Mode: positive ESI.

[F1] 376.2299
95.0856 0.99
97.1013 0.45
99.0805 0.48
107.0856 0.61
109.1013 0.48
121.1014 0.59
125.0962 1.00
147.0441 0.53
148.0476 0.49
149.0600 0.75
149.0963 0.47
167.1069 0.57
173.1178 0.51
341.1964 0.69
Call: Formula candidates: C16H35NNaO7+, score 0.77. Top candidate: [M+Na]+ of C16H35NO7. Assuming C16H35NNaO7+: main product ions: 173.1178 C9H17O3+, 167.1069 C10H15O2+, 149.0963 C10H13O+, 149.0600 C9H9O2+, 147.0441 C9H7O2+, 125.0962 C8H13O+, 121.1014 C9H13+, 109.1013 C8H13+, 107.0856 C8H11+, 99.0805 C6H11O+, 97.1013 C7H13+, 95.0856 C7H11+. tR 215 s.

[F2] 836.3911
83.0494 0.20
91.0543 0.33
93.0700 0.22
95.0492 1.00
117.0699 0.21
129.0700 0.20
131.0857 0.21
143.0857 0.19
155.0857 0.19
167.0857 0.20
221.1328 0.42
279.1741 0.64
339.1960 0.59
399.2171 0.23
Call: Fragments with one fitting formula: 155.0857 C12H11+, 143.0857 C11H11+, 131.0857 C10H11+, 129.0700 C10H9+, 117.0699 C9H9+, 93.0700 C7H9+, 91.0543 C7H7+. tR 214 s.

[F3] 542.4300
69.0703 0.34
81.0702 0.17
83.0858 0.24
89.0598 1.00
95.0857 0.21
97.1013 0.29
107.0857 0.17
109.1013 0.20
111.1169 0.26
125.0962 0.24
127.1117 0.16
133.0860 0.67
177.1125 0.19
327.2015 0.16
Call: Ion C27H60NO9+, likely [M+NH4]+ of C27H56O9; structure open. Confidence 0.93. tR 212 s.
Peaks: 69.0703 C5H9+; 81.0702 C6H9+; 83.0858 C6H11+; 89.0598 C4H9O2+; 95.0857 C7H11+; 97.1013 C7H13+; 107.0857 C8H11+; 109.1013 C8H13+; 111.1169 C8H15+; 125.0962 C8H13O+; 127.1117 C8H15O+; 133.0860 C6H13O3+; 177.1125 C8H17O4+; 327.2015 C14H31O8+
Candidates for C27H56O9 [M+NH4]+, with the chance of each: CCCCCCCCCCCC(O)COCCOCCOCCOCCOCCOCCOCCO (in silico), p=0.09; CCCCCCCCCCCCOCOCCOCCOCCOCCOCCOCCOCCO, p=0.05; not listed, p=0.86

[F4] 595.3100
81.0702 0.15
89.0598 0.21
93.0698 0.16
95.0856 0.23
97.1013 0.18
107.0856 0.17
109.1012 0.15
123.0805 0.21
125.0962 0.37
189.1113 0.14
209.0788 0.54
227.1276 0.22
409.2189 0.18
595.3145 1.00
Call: Fragments with one fitting formula: 109.1012 C8H13+, 107.0856 C8H11+, 97.1013 C7H13+, 95.0856 C7H11+, 93.0698 C7H9+, 89.0598 C4H9O2+, 81.0702 C6H9+. tR 212 s.

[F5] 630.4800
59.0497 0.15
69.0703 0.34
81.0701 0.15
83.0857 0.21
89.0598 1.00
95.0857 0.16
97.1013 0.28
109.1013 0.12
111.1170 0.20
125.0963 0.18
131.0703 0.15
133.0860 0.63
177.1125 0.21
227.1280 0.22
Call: Tentatively CCCCCCCCCCCOCCOCCOCCOCCOCCOCCOCCOCCOCCOCCO or a related isomer (C31H64O11, [M+NH4]+). Confidence 0.52. tR 211 s.
Peaks: 59.0497 C3H7O+; 69.0703 C5H9+; 81.0701 C6H9+; 83.0857 C6H11+; 89.0598 C4H9O2+; 95.0857 C7H11+; 97.1013 C7H13+; 109.1013 C8H13+; 111.1170 C8H15+; 125.0963 C8H13O+; 131.0703 C6H11O3+; 133.0860 C6H13O3+; 177.1125 C8H17O4+; 227.1280 C12H19O4+
Candidates for C31H64O11 [M+NH4]+, with the chance of each: CCCCCCCCCCCC(O)COCCOCCOCCOCCOCCOCCOCCOCCOCCO (in silico), p=0.07; CCCCCCCCCCCOCCOCCOCCOCCOCCOCCOCCOCCOCCOCCO, p=0.03; not listed, p=0.90

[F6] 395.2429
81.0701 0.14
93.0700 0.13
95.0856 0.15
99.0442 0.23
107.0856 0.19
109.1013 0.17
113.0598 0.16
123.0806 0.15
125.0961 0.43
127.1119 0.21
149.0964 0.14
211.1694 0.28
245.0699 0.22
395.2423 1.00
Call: Best ion formula, uncertain: C22H35O6+. This spectrum alone may not be enough to confirm it. Confidence 0.58. tR 211 s.
Peaks: 81.0701 C6H9+; 93.0700 C7H9+; 95.0856 C7H11+; 99.0442 C5H7O2+; 107.0856 C8H11+; 109.1013 C8H13+; 113.0598 C6H9O2+; 123.0806 C8H11O+; 125.0961 C8H13O+; 127.1119 C8H15O+; 149.0964 C10H13O+; 211.1694 C13H23O2+; 395.2423 C22H35O6+ precursor

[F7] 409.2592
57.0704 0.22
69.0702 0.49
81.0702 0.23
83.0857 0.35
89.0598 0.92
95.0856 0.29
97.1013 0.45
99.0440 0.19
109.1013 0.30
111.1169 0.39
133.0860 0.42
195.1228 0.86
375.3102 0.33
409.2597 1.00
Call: Formula candidates: C23H37O6+, score 0.51. Top candidate: [M+H]+ of C23H36O6. Assuming C23H37O6+: main product ions: 195.1228 C8H19O5+, 111.1169 C8H15+, 109.1013 C8H13+, 99.0440 C5H7O2+, 97.1013 C7H13+, 95.0856 C7H11+, 83.0857 C6H11+, 81.0702 C6H9+, 69.0702 C5H9+, 57.0704 C4H9+. tR 216 s.

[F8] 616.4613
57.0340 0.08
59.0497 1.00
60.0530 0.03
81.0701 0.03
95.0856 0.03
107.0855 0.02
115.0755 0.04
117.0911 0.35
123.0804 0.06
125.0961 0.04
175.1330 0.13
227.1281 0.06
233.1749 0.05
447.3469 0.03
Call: [M+NH4]+ of C30H62O11, probably PPG (10), CC(O)COC(C)COC(C)COC(C)COC(C)COC(C)COC(C)COC(C)COC(C)COC(C)CO. Confidence 0.79. tR 211 s.
Peaks: 57.0340 C3H5O+; 59.0497 C3H7O+; 115.0755 C6H11O2+; 117.0911 C6H13O2+; 123.0804 C8H11O+; 175.1330 C9H19O3+; 227.1281 C12H19O4+; 233.1749 C12H25O4+
Candidates for C30H62O11 [M+NH4]+, with the chance of each: PPG (10), CC(O)COC(C)COC(C)COC(C)COC(C)COC(C)COC(C)COC(C)COC(C)COC(C)CO, p=0.79; CC(O)COC(C)COC(C)COC(C)COC(C)COCC(C)OCC(C)OCC(C)OCC(C)OCC(C)O, p=0.06; not listed, p=0.15

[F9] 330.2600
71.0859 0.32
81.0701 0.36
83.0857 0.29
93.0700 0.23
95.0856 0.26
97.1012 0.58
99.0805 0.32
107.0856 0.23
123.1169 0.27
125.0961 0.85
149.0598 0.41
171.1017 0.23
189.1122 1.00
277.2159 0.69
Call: Fragments with one fitting formula: 123.1169 C9H15+, 107.0856 C8H11+, 97.1012 C7H13+, 95.0856 C7H11+, 93.0700 C7H9+, 83.0857 C6H11+, 81.0701 C6H9+, 71.0859 C5H11+. tR 213 s.

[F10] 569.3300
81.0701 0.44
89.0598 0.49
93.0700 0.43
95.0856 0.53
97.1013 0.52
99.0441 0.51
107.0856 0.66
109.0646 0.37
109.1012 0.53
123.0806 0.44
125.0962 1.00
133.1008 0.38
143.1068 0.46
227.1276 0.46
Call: Ion C28H50NaO10+, likely [M+Na]+ of C28H50O10; structure open. This ion alone may not settle the call. Confidence 0.79. tR 214 s.
Peaks: 81.0701 C6H9+; 89.0598 C4H9O2+; 93.0700 C7H9+; 95.0856 C7H11+; 97.1013 C7H13+; 99.0441 C5H7O2+; 107.0856 C8H11+; 109.0646 C7H9O+; 109.1012 C8H13+; 123.0806 C8H11O+; 125.0962 C8H13O+; 133.1008 C10H13+; 143.1068 C8H15O2+; 227.1276 C12H19O4+

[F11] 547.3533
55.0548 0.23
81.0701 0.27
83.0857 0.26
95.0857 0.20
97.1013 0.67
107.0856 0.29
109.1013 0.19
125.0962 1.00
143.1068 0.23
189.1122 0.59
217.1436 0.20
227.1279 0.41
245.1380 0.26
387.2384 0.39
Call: Formula candidates: C34H47N2O4+, score 0.23. Fragments with one fitting formula: 109.1013 C8H13+, 107.0856 C8H11+, 97.1013 C7H13+, 95.0857 C7H11+, 83.0857 C6H11+, 81.0701 C6H9+, 55.0548 C4H7+. tR 213 s.

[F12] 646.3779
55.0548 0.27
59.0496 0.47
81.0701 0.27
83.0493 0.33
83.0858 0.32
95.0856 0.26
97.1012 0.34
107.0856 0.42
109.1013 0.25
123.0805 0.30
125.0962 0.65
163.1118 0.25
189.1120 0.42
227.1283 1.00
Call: Best ion formula, uncertain: C32H56NO12+. This ion alone may not settle the call. Confidence 0.76. tR 215 s.
Peaks: 55.0548 C4H7+; 59.0496 C3H7O+; 81.0701 C6H9+; 83.0493 C5H7O+; 83.0858 C6H11+; 95.0856 C7H11+; 97.1012 C7H13+; 107.0856 C8H11+; 109.1013 C8H13+; 123.0805 C8H11O+; 125.0962 C8H13O+; 163.1118 C11H15O+; 189.1120 C9H17O4+; 227.1283 C12H19O4+

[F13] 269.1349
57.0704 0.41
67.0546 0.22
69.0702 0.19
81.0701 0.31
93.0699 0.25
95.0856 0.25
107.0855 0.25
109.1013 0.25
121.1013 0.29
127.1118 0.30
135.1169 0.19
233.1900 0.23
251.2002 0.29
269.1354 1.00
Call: Best ion formula, uncertain: C12H22NaO5+. Confidence 0.59. tR 211 s.
Peaks: 57.0704 C4H9+; 67.0546 C5H7+; 69.0702 C5H9+; 81.0701 C6H9+; 93.0699 C7H9+; 95.0856 C7H11+; 107.0855 C8H11+; 109.1013 C8H13+; 121.1013 C9H13+; 127.1118 C8H15O+; 135.1169 C10H15+; 269.1354 C12H22NaO5+ precursor

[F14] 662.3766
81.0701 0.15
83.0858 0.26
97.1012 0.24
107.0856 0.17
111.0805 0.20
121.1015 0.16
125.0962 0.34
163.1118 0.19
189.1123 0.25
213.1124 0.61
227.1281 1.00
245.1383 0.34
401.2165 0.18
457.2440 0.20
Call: Best ion formula, uncertain: C32H56NO13+. Confidence 0.78. tR 212 s.
Peaks: 81.0701 C6H9+; 83.0858 C6H11+; 97.1012 C7H13+; 107.0856 C8H11+; 111.0805 C7H11O+; 121.1015 C9H13+; 125.0962 C8H13O+; 163.1118 C11H15O+; 189.1123 C9H17O4+; 213.1124 C11H17O4+; 227.1281 C12H19O4+; 245.1383 C12H21O5+; 401.2165 C20H33O8+; 457.2440 C23H37O9+

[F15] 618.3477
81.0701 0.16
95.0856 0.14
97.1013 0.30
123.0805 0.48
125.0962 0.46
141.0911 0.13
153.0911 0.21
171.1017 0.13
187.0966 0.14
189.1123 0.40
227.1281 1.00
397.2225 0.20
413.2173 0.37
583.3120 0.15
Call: Best ion formula, uncertain: C30H52NO12+. This ion alone may not settle the call. Confidence 0.85. tR 214 s.
Peaks: 81.0701 C6H9+; 95.0856 C7H11+; 97.1013 C7H13+; 123.0805 C8H11O+; 125.0962 C8H13O+; 141.0911 C8H13O2+; 153.0911 C9H13O2+; 171.1017 C9H15O3+; 187.0966 C9H15O4+; 189.1123 C9H17O4+; 227.1281 C12H19O4+; 397.2225 C21H33O7+; 413.2173 C21H33O8+; 583.3120 C30H47O11+ loss of H2O + NH3

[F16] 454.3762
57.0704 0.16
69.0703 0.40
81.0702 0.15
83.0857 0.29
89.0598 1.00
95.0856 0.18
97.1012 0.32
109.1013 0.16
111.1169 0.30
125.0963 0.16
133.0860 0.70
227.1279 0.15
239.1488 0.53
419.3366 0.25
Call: Ion C23H52NO7+, likely [M+NH4]+ of C23H48O7; structure open. Confidence 0.82. tR 214 s.
Peaks: 57.0704 C4H9+; 69.0703 C5H9+; 81.0702 C6H9+; 83.0857 C6H11+; 89.0598 C4H9O2+; 95.0856 C7H11+; 97.1012 C7H13+; 109.1013 C8H13+; 111.1169 C8H15+; 125.0963 C8H13O+; 133.0860 C6H13O3+; 227.1279 C12H19O4+; 239.1488 C10H23O6+; 419.3366 C23H47O6+ loss of H2O + NH3

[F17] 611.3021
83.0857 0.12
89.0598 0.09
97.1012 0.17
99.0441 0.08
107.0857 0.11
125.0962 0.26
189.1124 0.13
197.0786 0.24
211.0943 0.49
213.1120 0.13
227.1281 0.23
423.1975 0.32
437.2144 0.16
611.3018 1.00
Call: Best ion formula, uncertain: C29H48NaO12+. tR 213 s.
Peaks: 83.0857 C6H11+; 89.0598 C4H9O2+; 97.1012 C7H13+; 99.0441 C5H7O2+; 107.0857 C8H11+; 125.0962 C8H13O+; 189.1124 C9H17O4+; 197.0786 C8H14NaO4+; 211.0943 C9H16NaO4+; 213.1120 C11H17O4+; 227.1281 C12H19O4+; 423.1975 C20H32NaO8+; 437.2144 C21H34NaO8+; 611.3018 C29H48NaO12+ precursor

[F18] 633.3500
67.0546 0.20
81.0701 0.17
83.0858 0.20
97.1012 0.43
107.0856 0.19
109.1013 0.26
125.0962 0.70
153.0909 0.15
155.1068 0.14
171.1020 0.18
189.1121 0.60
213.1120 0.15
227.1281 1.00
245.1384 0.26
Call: Best ion formula, uncertain: C31H53O13+. This ion alone may not settle the call. Confidence 0.59. tR 210 s.
Peaks: 67.0546 C5H7+; 81.0701 C6H9+; 83.0858 C6H11+; 97.1012 C7H13+; 107.0856 C8H11+; 109.1013 C8H13+; 125.0962 C8H13O+; 153.0909 C9H13O2+; 155.1068 C9H15O2+; 171.1020 C9H15O3+; 189.1121 C9H17O4+; 213.1120 C11H17O4+; 227.1281 C12H19O4+; 245.1384 C12H21O5+

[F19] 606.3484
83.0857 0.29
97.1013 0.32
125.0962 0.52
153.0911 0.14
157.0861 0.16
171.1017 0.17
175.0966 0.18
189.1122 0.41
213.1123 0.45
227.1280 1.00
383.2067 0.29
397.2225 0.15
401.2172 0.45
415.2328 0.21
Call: Best ion formula, uncertain: C29H52NO12+. tR 213 s.
Peaks: 83.0857 C6H11+; 97.1013 C7H13+; 125.0962 C8H13O+; 153.0911 C9H13O2+; 157.0861 C8H13O3+; 171.1017 C9H15O3+; 175.0966 C8H15O4+; 189.1122 C9H17O4+; 213.1123 C11H17O4+; 227.1280 C12H19O4+; 383.2067 C20H31O7+; 397.2225 C21H33O7+; 401.2172 C20H33O8+; 415.2328 C21H35O8+

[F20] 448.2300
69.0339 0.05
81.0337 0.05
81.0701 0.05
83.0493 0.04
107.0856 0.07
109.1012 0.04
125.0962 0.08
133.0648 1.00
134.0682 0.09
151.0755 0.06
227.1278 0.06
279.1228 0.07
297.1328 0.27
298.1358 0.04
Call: Ion C24H34NO7+, likely [M+NH4]+ of C24H30O7; structure open. Confidence 0.86. tR 210 s.
Peaks: 69.0339 C4H5O+; 81.0337 C5H5O+; 81.0701 C6H9+; 83.0493 C5H7O+; 107.0856 C8H11+; 109.1012 C8H13+; 125.0962 C8H13O+; 133.0648 C9H9O+; 151.0755 C9H11O2+; 227.1278 C12H19O4+; 279.1228 C15H19O5+; 297.1328 C15H21O6+

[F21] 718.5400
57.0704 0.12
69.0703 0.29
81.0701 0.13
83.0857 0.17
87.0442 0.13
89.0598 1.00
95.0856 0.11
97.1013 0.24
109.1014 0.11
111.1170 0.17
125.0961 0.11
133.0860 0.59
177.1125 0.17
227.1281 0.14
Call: Formula candidates: C39H77NO8P+, score 0.52. Top candidate: [M+H]+ of C39H76NO8P. Assuming C39H77NO8P+: fragments: 227.1281 C12H19O4+, 125.0961 C8H13O+, 111.1170 C8H15+, 109.1014 C8H13+, 97.1013 C7H13+, 95.0856 C7H11+, 87.0442 C4H7O2+, 83.0857 C6H11+, 81.0701 C6H9+, 69.0703 C5H9+, 57.0704 C4H9+. tR 215 s.

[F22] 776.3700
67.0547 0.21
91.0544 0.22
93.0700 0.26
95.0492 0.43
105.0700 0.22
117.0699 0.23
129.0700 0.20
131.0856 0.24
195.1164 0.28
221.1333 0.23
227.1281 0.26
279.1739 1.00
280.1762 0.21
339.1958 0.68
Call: Ion C36H58NO17+, likely [M+NH4]+ of C36H54O17; structure open. Confidence 0.83. tR 216 s.
Peaks: 67.0547 C5H7+; 91.0544 C7H7+; 93.0700 C7H9+; 95.0492 C6H7O+; 105.0700 C8H9+; 117.0699 C9H9+; 129.0700 C10H9+; 131.0856 C10H11+; 195.1164 C15H15+; 221.1333 C17H17+; 227.1281 C12H19O4+; 279.1739 C20H23O+; 339.1958 C22H27O3+

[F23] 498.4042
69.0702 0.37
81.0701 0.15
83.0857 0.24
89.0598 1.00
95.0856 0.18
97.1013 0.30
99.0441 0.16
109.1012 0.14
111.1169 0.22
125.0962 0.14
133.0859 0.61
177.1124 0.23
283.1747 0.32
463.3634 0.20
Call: Tentatively CCCCCCCCCCCOCCOCCOCCOCCOCCOCCOCCO or a related isomer (C25H52O8, [M+NH4]+). Confidence 0.52. tR 214 s.
Peaks: 69.0702 C5H9+; 81.0701 C6H9+; 83.0857 C6H11+; 89.0598 C4H9O2+; 95.0856 C7H11+; 97.1013 C7H13+; 99.0441 C5H7O2+; 109.1012 C8H13+; 111.1169 C8H15+; 125.0962 C8H13O+; 133.0859 C6H13O3+; 177.1124 C8H17O4+; 283.1747 C12H27O7+; 463.3634 C25H51O7+ loss of H2O + NH3
Candidates for C25H52O8 [M+NH4]+, with the chance of each: CCCCCCCCCCCC(O)COCCOCCOCCOCCOCCOCCO (in silico), p=0.10; CCCCCCCCCCCOCCOCCOCCOCCOCCOCCOCCO, p=0.04; not listed, p=0.86

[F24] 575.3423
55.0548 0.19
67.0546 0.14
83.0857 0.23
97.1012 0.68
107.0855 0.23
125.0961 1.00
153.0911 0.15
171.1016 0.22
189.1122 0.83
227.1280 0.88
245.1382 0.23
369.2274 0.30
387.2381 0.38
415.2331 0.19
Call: Best ion formula, uncertain: C29H51O11+. tR 216 s.
Peaks: 55.0548 C4H7+; 67.0546 C5H7+; 83.0857 C6H11+; 97.1012 C7H13+; 107.0855 C8H11+; 125.0961 C8H13O+; 153.0911 C9H13O2+; 171.1016 C9H15O3+; 189.1122 C9H17O4+; 227.1280 C12H19O4+; 245.1382 C12H21O5+; 369.2274 C20H33O6+; 387.2381 C20H35O7+; 415.2331 C21H35O8+

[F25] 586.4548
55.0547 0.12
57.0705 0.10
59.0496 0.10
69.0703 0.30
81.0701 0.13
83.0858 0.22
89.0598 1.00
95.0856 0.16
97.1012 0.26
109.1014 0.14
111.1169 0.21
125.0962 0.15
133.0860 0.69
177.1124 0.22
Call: Tentatively CCCCCCCCCCCOCCOCCOCCOCCOCCOCCOCCOCCOCCO or a related isomer (C29H60O10, [M+NH4]+). Confidence 0.52. tR 212 s.
Peaks: 55.0547 C4H7+; 57.0705 C4H9+; 59.0496 C3H7O+; 69.0703 C5H9+; 81.0701 C6H9+; 83.0858 C6H11+; 89.0598 C4H9O2+; 95.0856 C7H11+; 97.1012 C7H13+; 109.1014 C8H13+; 111.1169 C8H15+; 125.0962 C8H13O+; 133.0860 C6H13O3+; 177.1124 C8H17O4+
Candidates for C29H60O10 [M+NH4]+, with the chance of each: CCCCCCCCCCCC(O)COCCOCCOCCOCCOCCOCCOCCOCCO (in silico), p=0.11; CCCCCCCCCCCOCCOCCOCCOCCOCCOCCOCCOCCOCCO, p=0.05; not listed, p=0.84

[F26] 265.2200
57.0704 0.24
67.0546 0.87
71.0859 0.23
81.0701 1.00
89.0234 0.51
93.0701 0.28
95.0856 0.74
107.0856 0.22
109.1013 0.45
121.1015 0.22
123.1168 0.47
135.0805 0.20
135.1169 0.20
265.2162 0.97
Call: Fragments with one fitting formula: 57.0704 C4H9+. tR 210 s.

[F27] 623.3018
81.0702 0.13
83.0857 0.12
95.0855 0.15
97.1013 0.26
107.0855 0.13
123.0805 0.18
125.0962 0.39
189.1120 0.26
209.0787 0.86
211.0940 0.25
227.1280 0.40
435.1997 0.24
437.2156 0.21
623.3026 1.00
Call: Best ion formula, uncertain: C30H48NaO12+. Confidence 0.58. tR 215 s.
Peaks: 81.0702 C6H9+; 83.0857 C6H11+; 95.0855 C7H11+; 97.1013 C7H13+; 107.0855 C8H11+; 123.0805 C8H11O+; 125.0962 C8H13O+; 189.1120 C9H17O4+; 209.0787 C9H14NaO4+; 211.0940 C9H16NaO4+; 227.1280 C12H19O4+; 623.3026 C30H48NaO12+ precursor

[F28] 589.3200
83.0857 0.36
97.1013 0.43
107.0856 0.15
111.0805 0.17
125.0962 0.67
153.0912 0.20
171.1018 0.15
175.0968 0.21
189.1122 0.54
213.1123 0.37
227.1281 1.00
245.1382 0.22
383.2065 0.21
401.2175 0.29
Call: Best ion formula, uncertain: C29H49O12+. tR 213 s.
Peaks: 83.0857 C6H11+; 97.1013 C7H13+; 107.0856 C8H11+; 111.0805 C7H11O+; 125.0962 C8H13O+; 153.0912 C9H13O2+; 171.1018 C9H15O3+; 175.0968 C8H15O4+; 189.1122 C9H17O4+; 213.1123 C11H17O4+; 227.1281 C12H19O4+; 245.1382 C12H21O5+; 383.2065 C20H31O7+; 401.2175 C20H33O8+

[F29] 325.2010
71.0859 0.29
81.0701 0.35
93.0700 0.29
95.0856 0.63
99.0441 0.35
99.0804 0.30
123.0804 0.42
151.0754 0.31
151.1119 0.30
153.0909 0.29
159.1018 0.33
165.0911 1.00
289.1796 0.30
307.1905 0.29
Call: Composition C18H29O5+; not identified further. A better scan would help confirm this. Confidence 0.91. tR 216 s.
Peaks: 71.0859 C5H11+; 81.0701 C6H9+; 93.0700 C7H9+; 95.0856 C7H11+; 99.0441 C5H7O2+; 99.0804 C6H11O+; 123.0804 C8H11O+; 151.0754 C9H11O2+; 151.1119 C10H15O+; 153.0909 C9H13O2+; 159.1018 C8H15O3+; 165.0911 C10H13O2+; 289.1796 C18H25O3+ loss of 2 H2O; 307.1905 C18H27O4+ loss of H2O

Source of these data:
Source: Homo sapiens
Instrument: Q Exactive
Sample: time: day 2; method: C18 reverse phase, positive ESI, Q Exactive; extract: ethanol-water (9:1)
Tags: SEED, untargeted metabolomics, fecal
MassIVE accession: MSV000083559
